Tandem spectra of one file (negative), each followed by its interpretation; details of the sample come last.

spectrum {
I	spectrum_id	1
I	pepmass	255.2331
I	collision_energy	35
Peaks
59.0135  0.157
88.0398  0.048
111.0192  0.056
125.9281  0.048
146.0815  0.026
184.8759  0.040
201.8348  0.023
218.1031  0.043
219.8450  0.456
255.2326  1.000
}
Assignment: Ion C16H31O2-, likely [M-H]- of C16H32O2; structure open. Observed at 153 s.

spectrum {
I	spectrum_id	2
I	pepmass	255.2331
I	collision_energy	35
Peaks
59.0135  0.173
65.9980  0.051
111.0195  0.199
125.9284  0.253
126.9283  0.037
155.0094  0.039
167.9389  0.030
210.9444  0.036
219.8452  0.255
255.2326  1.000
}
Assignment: Ion C16H31O2-, likely [M-H]- of C16H32O2; structure open. Observed at 147 s.

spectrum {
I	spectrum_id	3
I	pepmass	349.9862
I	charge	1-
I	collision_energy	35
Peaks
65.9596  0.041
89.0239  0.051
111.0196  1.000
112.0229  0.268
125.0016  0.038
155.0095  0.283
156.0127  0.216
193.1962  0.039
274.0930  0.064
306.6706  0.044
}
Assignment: No formula scored well. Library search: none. Observed at 148 s.

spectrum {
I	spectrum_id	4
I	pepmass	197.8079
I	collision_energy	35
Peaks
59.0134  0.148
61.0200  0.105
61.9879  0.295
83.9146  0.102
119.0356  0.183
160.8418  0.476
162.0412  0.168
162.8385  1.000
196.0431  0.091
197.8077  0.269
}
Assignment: Likely inorganic or metal-containing ion. A better scan would help confirm this. Observed at 152 s.

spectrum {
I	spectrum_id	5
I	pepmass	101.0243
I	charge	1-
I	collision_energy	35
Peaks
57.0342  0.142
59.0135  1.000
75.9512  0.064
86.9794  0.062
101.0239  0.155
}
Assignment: Tentative composition C4H5O3-. Observed at 142 s.
Fragment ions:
- 57.0342 = C3H5O-
- 59.0135 = C2H3O2-
- 101.0239 = C4H5O3- precursor

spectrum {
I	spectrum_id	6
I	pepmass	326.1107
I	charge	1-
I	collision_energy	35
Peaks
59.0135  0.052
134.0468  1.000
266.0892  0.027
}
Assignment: Likely Adenosine, Nc1ncnc2c1ncn2C1OC(CO)C(O)C1O (C10H13N5O4, [M+CH3COO]-). Observed at 146 s.
Fragment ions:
- 59.0135 = C2H3O2-
- 134.0468 = C5H4N5- deprotonated adenine
Ranked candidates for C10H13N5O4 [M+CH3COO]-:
- Adenosine, Nc1ncnc2c1ncn2C1OC(CO)C(O)C1O: 0.72
- something else: 0.28

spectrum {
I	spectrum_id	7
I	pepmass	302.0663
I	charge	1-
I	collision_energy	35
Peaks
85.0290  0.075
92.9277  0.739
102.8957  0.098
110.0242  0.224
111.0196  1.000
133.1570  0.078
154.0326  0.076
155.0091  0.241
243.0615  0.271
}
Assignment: Likely inorganic or metal-containing ion. A better scan would help confirm this. Observed at 148 s.

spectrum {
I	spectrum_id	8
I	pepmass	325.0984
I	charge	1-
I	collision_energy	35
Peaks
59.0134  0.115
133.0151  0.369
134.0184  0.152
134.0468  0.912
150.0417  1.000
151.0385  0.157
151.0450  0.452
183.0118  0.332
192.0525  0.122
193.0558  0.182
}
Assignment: Ion C12H14N5O6-, likely [M-H]- of C12H15N5O6; structure open. Likely class: Purine nucleosides. The selected precursor is its M+1 isotope peak. Observed at 143 s.

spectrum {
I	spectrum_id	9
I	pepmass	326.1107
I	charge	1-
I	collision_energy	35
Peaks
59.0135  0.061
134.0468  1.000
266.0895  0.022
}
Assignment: Likely Adenosine, Nc1ncnc2c1ncn2C1OC(CO)C(O)C1O (C10H13N5O4, [M+CH3COO]-). Observed at 151 s.
Fragment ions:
- 59.0135 = C2H3O2-
- 134.0468 = C5H4N5- deprotonated adenine
Ranked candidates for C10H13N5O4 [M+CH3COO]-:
- Adenosine, Nc1ncnc2c1ncn2C1OC(CO)C(O)C1O: 0.72
- something else: 0.28

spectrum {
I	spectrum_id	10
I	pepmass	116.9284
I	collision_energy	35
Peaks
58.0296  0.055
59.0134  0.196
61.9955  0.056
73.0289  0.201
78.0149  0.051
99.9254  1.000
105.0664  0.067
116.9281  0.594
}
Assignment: No formula scored well. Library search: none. Observed at 152 s.

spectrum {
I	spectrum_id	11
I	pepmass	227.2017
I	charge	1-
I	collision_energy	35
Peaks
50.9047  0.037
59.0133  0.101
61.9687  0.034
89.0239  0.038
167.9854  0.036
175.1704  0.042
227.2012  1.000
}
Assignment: Ion C14H27O2-, likely [M-H]- of C14H28O2; structure open. Observed at 151 s.

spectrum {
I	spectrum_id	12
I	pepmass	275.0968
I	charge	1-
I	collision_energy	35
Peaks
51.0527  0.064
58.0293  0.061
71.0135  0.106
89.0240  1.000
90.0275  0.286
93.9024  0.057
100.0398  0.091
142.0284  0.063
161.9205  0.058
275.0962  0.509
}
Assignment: Ion C11H16NO7-, likely [M-H]- of C11H17NO7; structure open. The selected precursor is its M+1 isotope peak. Observed at 153 s.

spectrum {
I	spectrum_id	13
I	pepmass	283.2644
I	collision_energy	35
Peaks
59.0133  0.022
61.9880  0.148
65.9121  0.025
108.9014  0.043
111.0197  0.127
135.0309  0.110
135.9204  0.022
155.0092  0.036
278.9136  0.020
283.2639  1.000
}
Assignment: Ion formula C18H35O2-; adduct and structure open. Observed at 151 s.

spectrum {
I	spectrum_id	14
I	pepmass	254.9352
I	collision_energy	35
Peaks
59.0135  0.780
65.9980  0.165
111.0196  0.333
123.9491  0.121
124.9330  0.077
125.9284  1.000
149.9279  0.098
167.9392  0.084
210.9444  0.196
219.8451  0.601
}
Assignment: Likely inorganic or metal-containing ion. The spectrum may be mixed. Observed at 146 s.

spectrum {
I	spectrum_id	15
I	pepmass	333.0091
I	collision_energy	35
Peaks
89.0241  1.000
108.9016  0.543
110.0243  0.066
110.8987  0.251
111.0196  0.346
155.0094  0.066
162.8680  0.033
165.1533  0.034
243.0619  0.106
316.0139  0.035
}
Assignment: Ion formula C10H6N4NaO8-; adduct and structure open. This ion alone may not settle the call. The spectrum may be mixed. Observed at 151 s.

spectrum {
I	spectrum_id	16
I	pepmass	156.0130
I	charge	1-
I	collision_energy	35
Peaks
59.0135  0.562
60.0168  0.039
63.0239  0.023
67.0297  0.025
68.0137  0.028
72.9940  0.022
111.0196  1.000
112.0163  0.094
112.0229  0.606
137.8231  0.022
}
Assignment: Ion C5H3N2O4-, likely [M-H]- of C5H4N2O4; structure open. The selected precursor is its M+1 isotope peak. Observed at 149 s.

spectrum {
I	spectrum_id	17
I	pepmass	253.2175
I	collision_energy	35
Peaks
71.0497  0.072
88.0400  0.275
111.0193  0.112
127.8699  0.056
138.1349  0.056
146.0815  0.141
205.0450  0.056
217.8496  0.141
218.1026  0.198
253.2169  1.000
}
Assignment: Ion formula C16H29O2-; adduct and structure open. A better scan would help confirm this. Observed at 152 s.

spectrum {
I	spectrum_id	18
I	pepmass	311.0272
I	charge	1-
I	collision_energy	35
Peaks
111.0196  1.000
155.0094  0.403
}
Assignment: Ion formula C10H7N4O8-; adduct and structure open. A better scan would help confirm this. Observed at 145 s.
Fragment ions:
- 111.0196 = C4H3N2O2-
- 155.0094 = C5H3N2O4-

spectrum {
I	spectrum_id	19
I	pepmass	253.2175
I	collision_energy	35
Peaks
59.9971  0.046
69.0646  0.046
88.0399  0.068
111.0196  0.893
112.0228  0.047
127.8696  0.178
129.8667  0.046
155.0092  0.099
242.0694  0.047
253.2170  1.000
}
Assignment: Ion formula C16H29O2-; adduct and structure open. Some main peaks are unassigned, so the spectrum may be mixed. Observed at 146 s.

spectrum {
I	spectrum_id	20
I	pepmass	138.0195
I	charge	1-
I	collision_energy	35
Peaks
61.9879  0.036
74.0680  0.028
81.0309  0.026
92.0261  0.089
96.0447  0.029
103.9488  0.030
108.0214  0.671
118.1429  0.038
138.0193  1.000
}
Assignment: Ion C6H4NO3-, likely [M-H]- of C6H5NO3; structure open. Observed at 147 s.

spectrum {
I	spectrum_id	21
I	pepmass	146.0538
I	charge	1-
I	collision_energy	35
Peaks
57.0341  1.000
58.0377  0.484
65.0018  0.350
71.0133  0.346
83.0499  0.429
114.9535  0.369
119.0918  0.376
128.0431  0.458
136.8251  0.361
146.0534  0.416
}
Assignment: Tentative composition C6H9O4-. The selected precursor is its M+1 isotope peak. Observed at 144 s.

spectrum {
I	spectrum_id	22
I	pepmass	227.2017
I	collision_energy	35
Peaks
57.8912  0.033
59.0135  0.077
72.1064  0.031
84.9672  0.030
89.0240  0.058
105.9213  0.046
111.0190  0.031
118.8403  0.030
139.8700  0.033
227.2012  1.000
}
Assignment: Ion formula C14H27O2-; adduct and structure open. Observed at 146 s.

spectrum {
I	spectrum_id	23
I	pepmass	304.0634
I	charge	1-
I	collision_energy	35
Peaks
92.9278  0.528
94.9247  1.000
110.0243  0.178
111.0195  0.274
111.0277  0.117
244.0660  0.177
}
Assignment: Likely inorganic or metal-containing ion. Observed at 152 s.

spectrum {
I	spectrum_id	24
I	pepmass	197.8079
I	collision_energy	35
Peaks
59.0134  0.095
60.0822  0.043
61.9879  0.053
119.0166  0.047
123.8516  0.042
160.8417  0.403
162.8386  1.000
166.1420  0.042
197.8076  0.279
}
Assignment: Likely inorganic or metal-containing ion. Observed at 146 s.

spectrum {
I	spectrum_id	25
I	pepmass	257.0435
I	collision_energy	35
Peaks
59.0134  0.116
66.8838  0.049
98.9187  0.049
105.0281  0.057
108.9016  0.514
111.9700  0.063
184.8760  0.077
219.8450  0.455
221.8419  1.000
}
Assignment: Likely inorganic or metal-containing ion. Observed at 153 s.

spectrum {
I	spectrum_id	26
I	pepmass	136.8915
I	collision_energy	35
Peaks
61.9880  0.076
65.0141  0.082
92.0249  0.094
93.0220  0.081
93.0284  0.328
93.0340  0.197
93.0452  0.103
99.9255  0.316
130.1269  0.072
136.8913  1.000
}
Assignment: Likely inorganic or metal-containing ion. A better scan would help confirm this. Observed at 153 s.

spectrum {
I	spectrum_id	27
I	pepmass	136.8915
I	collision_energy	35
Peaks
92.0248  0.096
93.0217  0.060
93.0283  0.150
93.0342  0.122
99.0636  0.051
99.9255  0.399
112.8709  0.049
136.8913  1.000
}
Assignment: Likely inorganic or metal-containing ion. A better scan would help confirm this. Observed at 148 s.

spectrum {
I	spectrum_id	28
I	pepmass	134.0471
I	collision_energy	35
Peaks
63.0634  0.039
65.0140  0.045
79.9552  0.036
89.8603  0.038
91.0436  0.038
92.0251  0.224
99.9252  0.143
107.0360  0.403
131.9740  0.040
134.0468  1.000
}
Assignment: Ion C5H4N5-, likely [M-H]- of C5H5N5; structure open. A better scan would help confirm this. Observed at 148 s.
Fragment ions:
- 65.0140 = C3HN2-
- 92.0251 = C4H2N3-
- 107.0360 = C4H3N4-
- 134.0468 = C5H4N5- precursor
Ranked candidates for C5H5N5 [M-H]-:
- Adenine, Nc1nc[nH]c2ncnc1-2: 0.29
- something else: 0.71

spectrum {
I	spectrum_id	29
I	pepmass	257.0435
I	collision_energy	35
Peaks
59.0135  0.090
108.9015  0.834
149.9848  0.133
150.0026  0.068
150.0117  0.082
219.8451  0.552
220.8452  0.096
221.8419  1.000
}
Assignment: Likely inorganic or metal-containing ion. Observed at 148 s.

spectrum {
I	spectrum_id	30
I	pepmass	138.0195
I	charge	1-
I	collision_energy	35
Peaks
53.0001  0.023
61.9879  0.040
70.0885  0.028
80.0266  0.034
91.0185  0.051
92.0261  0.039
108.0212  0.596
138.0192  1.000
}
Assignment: Ion C6H4NO3-, likely [M-H]- of C6H5NO3; structure open. Observed at 153 s.

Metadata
Organism: Vibrio cholerae
Acquired on: Thermo Fusion Orbitrap
Genotype: wild type
Method: hilic neg
Material: bacterial cells
Strain: N16961 background
This injection: sample source: Bacterial origin
Title: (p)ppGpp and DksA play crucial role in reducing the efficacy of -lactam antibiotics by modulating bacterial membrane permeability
